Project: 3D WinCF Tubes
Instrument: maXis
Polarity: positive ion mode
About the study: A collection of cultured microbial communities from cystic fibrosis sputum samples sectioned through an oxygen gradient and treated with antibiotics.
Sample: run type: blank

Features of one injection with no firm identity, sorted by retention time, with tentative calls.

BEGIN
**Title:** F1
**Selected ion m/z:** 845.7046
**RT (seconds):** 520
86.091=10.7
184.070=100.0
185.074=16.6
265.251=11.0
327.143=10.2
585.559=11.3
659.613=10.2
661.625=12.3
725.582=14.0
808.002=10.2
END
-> Best ion formula, uncertain: C48H98N2O7P+. This scan alone may not settle the call.

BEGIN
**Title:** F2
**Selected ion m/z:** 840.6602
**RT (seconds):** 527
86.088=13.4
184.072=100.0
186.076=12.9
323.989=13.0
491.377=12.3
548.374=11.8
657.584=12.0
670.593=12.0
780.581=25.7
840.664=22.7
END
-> Tentatively the lipid PC O-40:5 (C48H88NO7P, [M+NH4]+). What was isolated is the M+1 isotope of that ion.

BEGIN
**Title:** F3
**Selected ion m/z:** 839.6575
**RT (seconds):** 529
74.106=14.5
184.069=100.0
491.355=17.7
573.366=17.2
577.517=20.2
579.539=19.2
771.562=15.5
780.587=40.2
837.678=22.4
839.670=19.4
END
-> Best ion formula, uncertain: C48H92N2O7P+. This scan alone may not settle the call.

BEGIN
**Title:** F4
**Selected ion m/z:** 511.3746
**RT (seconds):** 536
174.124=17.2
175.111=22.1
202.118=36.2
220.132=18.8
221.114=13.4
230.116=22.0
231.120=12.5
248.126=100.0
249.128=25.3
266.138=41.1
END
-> Best ion formula, uncertain: C28H51N2O6+. This ion alone may not settle the call.
Peaks:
266.138 C14H20NO4+
248.126 C14H18NO3+
231.120 C11H19O5+
230.116 C14H16NO2+
221.114 C8H17N2O5+
220.132 C13H18NO2+
175.111 C12H15O+

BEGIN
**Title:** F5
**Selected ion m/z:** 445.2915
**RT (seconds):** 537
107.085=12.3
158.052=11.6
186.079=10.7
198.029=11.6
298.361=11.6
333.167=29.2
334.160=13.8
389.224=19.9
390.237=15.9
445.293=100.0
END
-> Best ion formula, uncertain: C25H42NaO5+. This ion alone may not settle the call.

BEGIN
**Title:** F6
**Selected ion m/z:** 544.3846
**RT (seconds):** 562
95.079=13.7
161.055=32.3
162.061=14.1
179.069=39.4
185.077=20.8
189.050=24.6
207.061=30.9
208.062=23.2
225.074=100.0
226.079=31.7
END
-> Best ion formula, uncertain: C29H54NO8+. This scan alone may not settle the call.

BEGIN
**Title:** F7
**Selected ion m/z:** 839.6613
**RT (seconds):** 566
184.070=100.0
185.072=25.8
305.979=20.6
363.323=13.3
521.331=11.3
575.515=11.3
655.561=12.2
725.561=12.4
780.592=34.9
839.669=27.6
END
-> Best ion formula, uncertain: C48H92N2O7P+.

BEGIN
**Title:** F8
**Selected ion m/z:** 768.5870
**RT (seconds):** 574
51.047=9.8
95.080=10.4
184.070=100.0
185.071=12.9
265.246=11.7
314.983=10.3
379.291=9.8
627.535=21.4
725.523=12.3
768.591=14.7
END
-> Best ion formula, uncertain: C44H83NO7P+.
